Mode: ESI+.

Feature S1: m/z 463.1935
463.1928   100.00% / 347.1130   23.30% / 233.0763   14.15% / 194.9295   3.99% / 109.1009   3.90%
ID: Best ion formula, uncertain: C22H32NaO9+. A better scan would help confirm this. (p = 0.79). It comes off at 5.2 min.
Fragment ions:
- 463.1928 = precursor
- 347.1130 = C16H20NaO7+
- 233.0763 = C11H14NaO4+
- 109.1009 = C8H13+

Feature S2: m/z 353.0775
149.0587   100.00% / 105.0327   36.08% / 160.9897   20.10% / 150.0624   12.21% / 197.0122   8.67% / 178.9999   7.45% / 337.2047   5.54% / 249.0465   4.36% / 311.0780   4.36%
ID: Likely Diethylene glycol dibenzoate, O=C(OCCOCCOC(=O)c1ccccc1)c1ccccc1 (C18H18O5, [M+K]+). (p = 0.84). It comes off at 5.9 min.
Structure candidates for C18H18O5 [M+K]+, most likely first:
- Diethylene glycol dibenzoate, O=C(OCCOCCOC(=O)c1ccccc1)c1ccccc1, p=0.84
- other, p=0.16
Fragment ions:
- 149.0587 = C9H9O2+
- 105.0327 = C7H5O+ benzoyl

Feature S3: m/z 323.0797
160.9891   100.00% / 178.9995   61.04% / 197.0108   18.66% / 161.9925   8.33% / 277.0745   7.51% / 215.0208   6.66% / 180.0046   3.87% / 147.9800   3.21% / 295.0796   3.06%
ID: Reads as metal adduct ion. (p = 0.71). It comes off at 4.6 min.

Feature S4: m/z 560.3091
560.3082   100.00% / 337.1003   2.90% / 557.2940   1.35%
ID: Best ion formula, uncertain: C27H46NO11+. Likely class: Steroids and steroid derivatives. A better scan would help confirm this. (p = 0.89). It comes off at 3.9 min.

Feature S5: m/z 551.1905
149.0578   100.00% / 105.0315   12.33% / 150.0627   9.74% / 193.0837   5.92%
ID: Best ion formula, uncertain: C30H31O10+. A better scan would help confirm this. Much of the strong signal is not assigned to this ion. It comes off at 6.5 min.

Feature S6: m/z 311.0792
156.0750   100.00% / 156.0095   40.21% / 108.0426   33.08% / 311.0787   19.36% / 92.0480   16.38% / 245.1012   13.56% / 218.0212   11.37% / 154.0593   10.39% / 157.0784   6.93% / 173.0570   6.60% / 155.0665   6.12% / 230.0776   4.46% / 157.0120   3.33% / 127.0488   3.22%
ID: Composition C12H15N4O4S+; not identified further. Likely class: Benzene and substituted derivatives. A better scan would help confirm this. (p = 0.98). It comes off at 3.9 min.
Fragment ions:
- 311.0787 = precursor
- 245.1012 = C12H13N4O2+ (H2O2S lost)
- 173.0570 = C6H9N2O4+
- 92.0480 = C6H6N+

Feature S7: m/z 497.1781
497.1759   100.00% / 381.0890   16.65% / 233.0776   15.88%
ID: Best ion formula, uncertain: C25H30NaO9+. A better scan would help confirm this. It comes off at 5.5 min.

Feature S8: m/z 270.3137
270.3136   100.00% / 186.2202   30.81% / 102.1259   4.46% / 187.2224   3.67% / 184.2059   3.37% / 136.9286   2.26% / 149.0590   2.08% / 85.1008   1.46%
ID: Composition C18H40N+; not identified further. Likely class: Organonitrogen compounds. A better scan would help confirm this. (p = 0.95). It comes off at 6.0 min.
Fragment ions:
- 270.3136 = precursor
- 186.2202 = C12H28N+ (C6H12 lost)
- 184.2059 = C12H26N+ (C6H14 lost)
- 85.1008 = C6H13+

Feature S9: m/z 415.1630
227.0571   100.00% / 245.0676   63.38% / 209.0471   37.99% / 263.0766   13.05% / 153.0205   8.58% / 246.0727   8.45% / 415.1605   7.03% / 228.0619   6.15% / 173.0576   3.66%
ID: Candidate ion formulas, none certain: C20H23N4O6+, score 0.23. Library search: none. It comes off at 3.6 min.

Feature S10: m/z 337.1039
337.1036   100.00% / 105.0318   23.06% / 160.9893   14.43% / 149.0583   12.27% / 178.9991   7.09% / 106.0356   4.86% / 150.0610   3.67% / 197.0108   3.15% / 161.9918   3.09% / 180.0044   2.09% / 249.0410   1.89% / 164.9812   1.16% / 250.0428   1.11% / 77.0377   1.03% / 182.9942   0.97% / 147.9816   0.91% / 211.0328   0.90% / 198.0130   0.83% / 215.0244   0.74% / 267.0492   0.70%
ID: Likely Diethylene glycol dibenzoate, O=C(OCCOCCOC(=O)c1ccccc1)c1ccccc1 (C18H18O5, [M+Na]+). Likely class: Benzene and substituted derivatives. (p = 0.85). It comes off at 5.9 min.
Structure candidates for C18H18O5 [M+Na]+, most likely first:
- Diethylene glycol dibenzoate, O=C(OCCOCCOC(=O)c1ccccc1)c1ccccc1, p=0.85
- other, p=0.15

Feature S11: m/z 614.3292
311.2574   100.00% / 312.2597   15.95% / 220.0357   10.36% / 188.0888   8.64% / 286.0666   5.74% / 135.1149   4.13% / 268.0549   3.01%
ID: Best ion formula, uncertain: C27H53NO12P+. (p = 0.62). It comes off at 5.6 min.
Structure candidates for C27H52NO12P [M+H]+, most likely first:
- CCCCCCC=CCCCCCCCC(=O)OC(CO)COP(=O)(O)OCCNCC1(O)OCC(O)C(O)C1O (in silico), p=0.09
- CCCCCCC=CCCCCCCCC(=O)OCC(O)COP(=O)(O)OCCNCC1(O)OCC(O)C(O)C1O (in silico), p=0.05
- other, p=0.86
Fragment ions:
- 311.2574 = C19H35O3+
- 220.0357 = C7H11NO5P+

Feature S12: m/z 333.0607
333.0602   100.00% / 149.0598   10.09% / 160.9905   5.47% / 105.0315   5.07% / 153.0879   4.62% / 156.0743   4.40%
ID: [M+Na]+ of C12H14N4O4S; a weak lead is Sulfadimethoxine, COc1cc(NS(=O)(=O)c2ccc(N)cc2)nc(OC)n1 or something close to it. This ion alone may not settle the call. (p = 0.65). It comes off at 3.9 min.
Fragment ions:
- 333.0602 = precursor
- 149.0598 = C9H9O2+

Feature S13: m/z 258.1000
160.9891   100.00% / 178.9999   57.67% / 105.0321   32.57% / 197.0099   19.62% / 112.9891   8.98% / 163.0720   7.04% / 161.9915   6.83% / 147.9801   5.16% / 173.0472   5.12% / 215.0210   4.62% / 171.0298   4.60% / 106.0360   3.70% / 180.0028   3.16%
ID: Reads as metal adduct ion. (p = 0.55). It comes off at 4.6 min.

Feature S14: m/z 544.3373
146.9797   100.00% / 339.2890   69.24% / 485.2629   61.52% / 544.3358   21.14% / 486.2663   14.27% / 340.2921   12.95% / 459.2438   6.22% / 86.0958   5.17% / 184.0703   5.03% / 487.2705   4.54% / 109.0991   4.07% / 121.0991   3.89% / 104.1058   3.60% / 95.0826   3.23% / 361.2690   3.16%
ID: Composition C26H52NNaO7P+; not identified further. Likely class: Glycerophospholipids. (p = 1.00). It comes off at 6.4 min.
Fragment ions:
- 544.3358 = precursor
- 485.2629 = C23H43NaO7P+ (C3H9N lost)
- 459.2438 = C21H41NaO7P+ (C5H11N lost)
- 86.0958 = C5H12N+

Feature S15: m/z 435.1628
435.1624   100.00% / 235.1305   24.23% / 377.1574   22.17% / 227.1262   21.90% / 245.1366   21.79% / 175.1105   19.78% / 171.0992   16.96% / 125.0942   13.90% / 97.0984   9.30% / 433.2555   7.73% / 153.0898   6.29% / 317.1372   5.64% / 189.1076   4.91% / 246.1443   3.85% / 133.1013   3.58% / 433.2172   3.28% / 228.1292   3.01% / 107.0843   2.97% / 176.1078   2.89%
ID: Best ion formula, uncertain: C20H28NaO9+. A better scan would help confirm this. (p = 0.70). It comes off at 4.7 min.
Fragment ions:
- 435.1624 = precursor
- 171.0992 = C7H16NaO3+
- 133.1013 = C10H13+
- 125.0942 = C6H14NaO+

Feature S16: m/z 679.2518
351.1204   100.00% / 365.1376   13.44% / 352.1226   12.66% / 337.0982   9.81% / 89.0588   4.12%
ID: Best ion formula, uncertain: C38H40NaO10+. (p = 0.60). It comes off at 6.2 min.

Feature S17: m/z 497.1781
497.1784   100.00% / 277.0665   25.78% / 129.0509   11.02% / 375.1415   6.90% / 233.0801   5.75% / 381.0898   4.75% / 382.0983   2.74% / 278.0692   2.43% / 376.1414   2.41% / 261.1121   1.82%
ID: Likely formula C25H30O9 ([M+Na]+, ion C25H30NaO9+). (p = 0.90). It comes off at 5.6 min.
Fragment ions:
- 497.1784 = precursor
- 277.0665 = C12H14NaO6+
- 129.0509 = C4H10NaO3+

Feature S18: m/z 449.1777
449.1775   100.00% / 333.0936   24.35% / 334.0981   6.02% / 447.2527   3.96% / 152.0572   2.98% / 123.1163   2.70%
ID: Best ion formula, uncertain: C21H30NaO9+. A better scan would help confirm this. (p = 0.71). It comes off at 5.0 min.
Fragment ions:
- 449.1775 = precursor
- 333.0936 = C15H18NaO7+

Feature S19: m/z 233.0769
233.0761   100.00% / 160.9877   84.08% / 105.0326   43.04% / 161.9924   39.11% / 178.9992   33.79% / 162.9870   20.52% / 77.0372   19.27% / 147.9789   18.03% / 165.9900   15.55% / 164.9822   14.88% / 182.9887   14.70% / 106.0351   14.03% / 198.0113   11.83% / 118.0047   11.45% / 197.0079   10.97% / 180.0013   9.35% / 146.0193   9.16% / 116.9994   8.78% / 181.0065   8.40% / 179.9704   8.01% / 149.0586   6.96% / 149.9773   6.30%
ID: Composition C11H14NaO4+; not identified further. Much of the strong signal is not assigned to this ion. It comes off at 3.7 min.

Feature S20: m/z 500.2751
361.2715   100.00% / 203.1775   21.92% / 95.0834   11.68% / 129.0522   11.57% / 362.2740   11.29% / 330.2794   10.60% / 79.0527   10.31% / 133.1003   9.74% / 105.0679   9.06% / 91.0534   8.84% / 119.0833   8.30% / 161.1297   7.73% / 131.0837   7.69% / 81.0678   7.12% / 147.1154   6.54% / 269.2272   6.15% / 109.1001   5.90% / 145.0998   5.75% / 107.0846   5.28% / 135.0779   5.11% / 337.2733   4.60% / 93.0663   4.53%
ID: Tentatively the lipid LPE 18:2 (C23H44NO7P, [M+Na]+). A better scan would help confirm this. (p = 0.67). It comes off at 6.0 min.
Fragment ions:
- 361.2715 = C21H38NaO3+
- 135.0779 = C7H12NaO+
- 129.0522 = C4H10NaO3+

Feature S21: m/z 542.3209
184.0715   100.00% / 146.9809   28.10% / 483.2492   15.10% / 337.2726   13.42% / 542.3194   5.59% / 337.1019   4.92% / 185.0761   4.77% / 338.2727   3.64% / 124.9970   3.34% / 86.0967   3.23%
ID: Best ion formula, uncertain: C26H50NNaO7P+. Likely class: Glycerophospholipids. (p = 0.87). It comes off at 6.0 min.
Fragment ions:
- 542.3194 = precursor
- 483.2492 = C23H41NaO7P+ (C3H9N lost)
- 146.9809 = C2H5NaO4P+

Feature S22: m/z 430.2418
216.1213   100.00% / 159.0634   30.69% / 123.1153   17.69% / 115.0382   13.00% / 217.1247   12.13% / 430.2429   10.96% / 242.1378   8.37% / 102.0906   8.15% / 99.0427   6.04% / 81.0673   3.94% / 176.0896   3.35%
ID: Likely COC(=O)CCC(=O)OCCN1C(C)(C)CC(OC(=O)CCC(=O)OC)CC1(C)C (C21H35NO8, [M+H]+). Likely class: Carboxylic acids and derivatives. (p = 0.78). It comes off at 3.4 min.
Structure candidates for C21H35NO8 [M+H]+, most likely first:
- COC(=O)CCC(=O)OCCN1C(C)(C)CC(OC(=O)CCC(=O)OC)CC1(C)C, p=0.78
- other, p=0.22
Fragment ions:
- 430.2429 = precursor
- 242.1378 = C12H20NO4+
- 216.1213 = C10H18NO4+
- 123.1153 = C9H15+
- 115.0382 = C5H7O3+
- 102.0906 = C5H12NO+
- 99.0427 = C5H7O2+

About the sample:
Source: Homo sapiens
Instrument: maXis
Study design: Pregnant participants took a probiotic supplement intended to promote a vaginal microbiome associated with lower risk of spontaneous preterm birth. Vaginal swabs, rectal swabs and urine were collected before and after supplementation and profiled by untargeted LC-MS/MS.
Sample: treatment: after probiotic supplement; clinical group: pregnant; material: vaginal swab; method: C18 RP-UHPLC, positive, Bruker maXis Impact
Study: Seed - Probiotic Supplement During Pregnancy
